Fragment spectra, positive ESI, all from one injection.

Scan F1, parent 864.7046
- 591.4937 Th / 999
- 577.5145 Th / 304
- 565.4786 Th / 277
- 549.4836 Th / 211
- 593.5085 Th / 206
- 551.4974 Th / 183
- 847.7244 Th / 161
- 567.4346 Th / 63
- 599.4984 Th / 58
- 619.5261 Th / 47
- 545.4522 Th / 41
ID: Ion formula C55H94NO6+; adduct and structure open. A better scan would help confirm this. Retention time: 9.5 min.

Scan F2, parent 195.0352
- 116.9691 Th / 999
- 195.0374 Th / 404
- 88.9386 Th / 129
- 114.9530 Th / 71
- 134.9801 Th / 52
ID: Reads as inorganic or metal-containing ion. Confidence 0.80. Retention time: 9.5 min.

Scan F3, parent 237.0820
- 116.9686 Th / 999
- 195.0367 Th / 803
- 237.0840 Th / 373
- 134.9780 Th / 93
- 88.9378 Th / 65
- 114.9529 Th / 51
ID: Likely calcium adduct ion: CaC8H21O3S+. Confidence 0.93. Retention time: 9.6 min.

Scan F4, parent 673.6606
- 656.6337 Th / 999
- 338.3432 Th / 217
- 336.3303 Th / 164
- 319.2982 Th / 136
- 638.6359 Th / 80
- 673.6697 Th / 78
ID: Formula candidates: C44H85N2O2+, score 0.51. Assuming C44H85N2O2+: peaks explained: 656.6337 C44H82NO2+, 338.3432 C22H44NO+, 319.2982 C22H39O+. Retention time: 9.6 min.

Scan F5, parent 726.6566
- 726.6651 Th / 999 (precursor)
- 691.6473 Th / 744
- 453.3924 Th / 472 (C28H53O4+)
- 551.4978 Th / 209
- 426.4002 Th / 206
- 427.4043 Th / 173
- 340.2921 Th / 168
- 339.2892 Th / 146 (C21H39O3+)
- 425.3974 Th / 127 (C27H53O3+)
- 341.2956 Th / 108
- 481.4231 Th / 105 (C30H57O4+)
- 467.4064 Th / 104
- 537.4835 Th / 90
- 709.6570 Th / 79
- 509.4559 Th / 76 (C32H61O4+)
- 690.6488 Th / 65
- 523.4717 Th / 45 (C33H63O4+)
- 495.4392 Th / 32 (C31H59O4+)
- 439.3818 Th / 31 (C27H51O4+)
ID: Ion formula C44H88NO6+; adduct and structure open. Likely class: Glycerolipids. A better scan would help confirm this. Confidence 0.92. Retention time: 9.7 min.

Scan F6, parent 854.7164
- 854.7176 Th / 999 (precursor)
- 837.6909 Th / 132
- 557.4539 Th / 103 (C36H61O4+)
- 559.4705 Th / 81 (C36H63O4+)
- 583.4702 Th / 80 (C38H63O4+)
- 597.4847 Th / 69 (C39H65O4+)
- 561.4854 Th / 59 (C36H65O4+)
- 573.4839 Th / 51
- 599.4996 Th / 50
- 569.4524 Th / 37
- 587.4985 Th / 31
- 595.4678 Th / 29
- 571.4692 Th / 26 (C37H63O4+)
- 521.4526 Th / 21
- 601.5145 Th / 21
- 555.4391 Th / 19 (C36H59O4+)
- 819.6860 Th / 13 (C54H91O5+ loss of H2O + NH3)
- 609.4799 Th / 12
- 337.2724 Th / 11 (C21H37O3+)
- 585.4884 Th / 11 (C38H65O4+)
- 533.4504 Th / 8
- 311.2560 Th / 8
ID: Ion formula C54H96NO6+; adduct and structure open. Confidence 0.98. Retention time: 9.8 min.

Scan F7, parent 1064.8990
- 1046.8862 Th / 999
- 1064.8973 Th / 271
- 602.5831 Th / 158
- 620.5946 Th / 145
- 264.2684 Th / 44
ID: Best ion formula, uncertain: C64H122NO10+. This ion alone may not settle the call. Retention time: 9.8 min.

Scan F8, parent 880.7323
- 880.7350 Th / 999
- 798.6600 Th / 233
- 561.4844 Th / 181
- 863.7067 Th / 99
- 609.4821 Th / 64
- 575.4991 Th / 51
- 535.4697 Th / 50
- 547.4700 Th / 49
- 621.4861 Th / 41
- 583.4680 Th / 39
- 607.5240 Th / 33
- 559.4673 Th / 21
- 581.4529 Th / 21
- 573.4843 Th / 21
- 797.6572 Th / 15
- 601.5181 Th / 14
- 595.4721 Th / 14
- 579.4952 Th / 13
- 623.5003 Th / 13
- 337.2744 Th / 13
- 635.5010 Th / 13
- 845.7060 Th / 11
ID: Best ion formula, uncertain: C56H98NO6+. Retention time: 9.9 min.

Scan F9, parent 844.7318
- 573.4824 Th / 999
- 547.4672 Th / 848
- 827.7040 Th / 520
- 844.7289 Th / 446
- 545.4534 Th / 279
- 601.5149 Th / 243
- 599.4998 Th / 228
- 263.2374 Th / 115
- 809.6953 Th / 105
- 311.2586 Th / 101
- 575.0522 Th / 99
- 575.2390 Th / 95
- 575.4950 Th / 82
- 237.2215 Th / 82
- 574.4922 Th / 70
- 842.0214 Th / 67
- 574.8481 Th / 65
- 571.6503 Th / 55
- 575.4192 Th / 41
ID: Ion formula C53H98NO6+; adduct and structure open. A better scan would help confirm this. Retention time: 10.0 min.

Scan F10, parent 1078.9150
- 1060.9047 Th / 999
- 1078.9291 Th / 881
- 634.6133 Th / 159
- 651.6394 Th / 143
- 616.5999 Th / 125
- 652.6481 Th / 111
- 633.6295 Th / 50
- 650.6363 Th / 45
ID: Best ion formula, uncertain: C64H125N3O7P+. This ion alone may not settle the call. Retention time: 10.0 min.

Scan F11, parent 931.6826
- 849.6864 Th / 999 (C50H94N2O6P+ loss of C4H2O2)
- 931.6898 Th / 299 (precursor)
ID: A weak lead: PC 46:8, C54H92NO8P, [M+NH4]+. A better scan would help confirm this. Confidence 0.67. Retention time: 10.0 min.

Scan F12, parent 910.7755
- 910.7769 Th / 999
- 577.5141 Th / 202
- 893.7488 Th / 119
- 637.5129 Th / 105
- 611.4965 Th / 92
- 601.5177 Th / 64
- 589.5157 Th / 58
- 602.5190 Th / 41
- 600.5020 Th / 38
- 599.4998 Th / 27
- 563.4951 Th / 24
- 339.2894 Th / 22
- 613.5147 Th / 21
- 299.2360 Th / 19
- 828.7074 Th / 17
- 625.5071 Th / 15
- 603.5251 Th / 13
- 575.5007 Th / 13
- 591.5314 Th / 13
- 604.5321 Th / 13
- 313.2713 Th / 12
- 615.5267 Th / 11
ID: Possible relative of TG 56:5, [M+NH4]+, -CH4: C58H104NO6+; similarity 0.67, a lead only. Retention time: 10.3 min.

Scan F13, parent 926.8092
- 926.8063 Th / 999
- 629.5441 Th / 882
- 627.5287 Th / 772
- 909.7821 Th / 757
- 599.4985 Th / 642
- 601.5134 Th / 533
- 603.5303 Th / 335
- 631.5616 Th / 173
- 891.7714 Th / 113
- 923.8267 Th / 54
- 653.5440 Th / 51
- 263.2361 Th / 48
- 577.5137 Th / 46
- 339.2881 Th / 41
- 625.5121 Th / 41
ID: Best ion formula, uncertain: C59H106NO6+. What was isolated is the M+2 isotope of that ion. Retention time: 10.5 min.

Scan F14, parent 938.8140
- 856.7332 Th / 999 (C58H96O4+•)
- 938.8085 Th / 206 (precursor)
ID: Likely formula C60H104O6 ([M+NH4]+, ion C60H108NO6+). A better scan would help confirm this. Confidence 0.85. Retention time: 10.6 min.

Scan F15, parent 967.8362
- 882.7461 Th / 999 (C55H98N2O6+•)
- 967.8244 Th / 578
- 885.7838 Th / 145 (C59H101N2O3+ loss of C2H10O3)
- 885.7620 Th / 109 (C55H101N2O6+ loss of C6H10)
- 882.7901 Th / 93 (C57H104NO5+ loss of C4H7NO)
- 59.0631 Th / 79
- 907.6816 Th / 73
- 923.7458 Th / 49
- 907.7645 Th / 49
- 881.7477 Th / 48
ID: Best ion formula, uncertain: C61H111N2O6+. This ion alone may not settle the call. Confidence 0.56. Retention time: 10.6 min.

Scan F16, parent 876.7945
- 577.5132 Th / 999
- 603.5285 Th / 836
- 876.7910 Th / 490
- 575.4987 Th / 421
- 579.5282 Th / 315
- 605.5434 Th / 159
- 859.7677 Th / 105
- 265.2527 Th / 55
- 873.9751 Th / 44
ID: Ion formula C55H106NO6+; adduct and structure open. A better scan would help confirm this. Much of the strong signal is not assigned to this ion. Retention time: 10.7 min.

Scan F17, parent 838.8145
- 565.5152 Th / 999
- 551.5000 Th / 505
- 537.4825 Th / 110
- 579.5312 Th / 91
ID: Best ion formula, uncertain: C53H108NO5+. Much of the strong signal is not assigned to this ion. Retention time: 10.7 min.

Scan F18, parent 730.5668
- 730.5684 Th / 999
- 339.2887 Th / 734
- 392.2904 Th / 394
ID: Formula candidates: C41H81NO7P+, score 0.90. The first would be C41H80NO7P as [M+H]+. Assuming C41H81NO7P+: assigned ions: 392.2904 C20H43NO4P+, 339.2887 C21H39O3+. Retention time: 10.8 min.

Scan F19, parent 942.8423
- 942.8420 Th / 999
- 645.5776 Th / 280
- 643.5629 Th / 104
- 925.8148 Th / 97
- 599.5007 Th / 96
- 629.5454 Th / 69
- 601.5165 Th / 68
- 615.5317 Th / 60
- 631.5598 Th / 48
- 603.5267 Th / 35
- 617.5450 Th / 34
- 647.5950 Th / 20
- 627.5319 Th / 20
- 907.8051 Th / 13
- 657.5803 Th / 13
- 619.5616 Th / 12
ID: Ion formula C60H112NO6+; adduct and structure open. Retention time: 10.9 min.

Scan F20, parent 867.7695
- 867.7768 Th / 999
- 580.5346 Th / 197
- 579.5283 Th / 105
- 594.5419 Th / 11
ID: Ion formula C55H104NaO5+; adduct and structure open. This ion alone may not settle the call. Retention time: 11.1 min.

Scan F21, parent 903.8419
- 604.5342 Th / 999 (C38H70NO4+)
- 603.5284 Th / 534
- 602.5189 Th / 84
- 606.5511 Th / 82 (C38H72NO4+)
- 886.7860 Th / 63
- 605.5394 Th / 45
- 601.5122 Th / 45
ID: Best ion formula, uncertain: C57H111N2O5+. This ion alone may not settle the call. Confidence 0.81. Retention time: 11.1 min.

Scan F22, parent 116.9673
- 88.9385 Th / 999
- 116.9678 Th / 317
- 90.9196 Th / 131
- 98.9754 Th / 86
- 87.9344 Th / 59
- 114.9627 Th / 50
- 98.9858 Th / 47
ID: Reads as inorganic or metal-containing ion. Confidence 0.80. Retention time: 11.1 min.

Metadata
Study organism: Mus musculus
Method: positive ion mode
Health: control
Genotype: db/m control
Material: Sciatic Nerve
Study: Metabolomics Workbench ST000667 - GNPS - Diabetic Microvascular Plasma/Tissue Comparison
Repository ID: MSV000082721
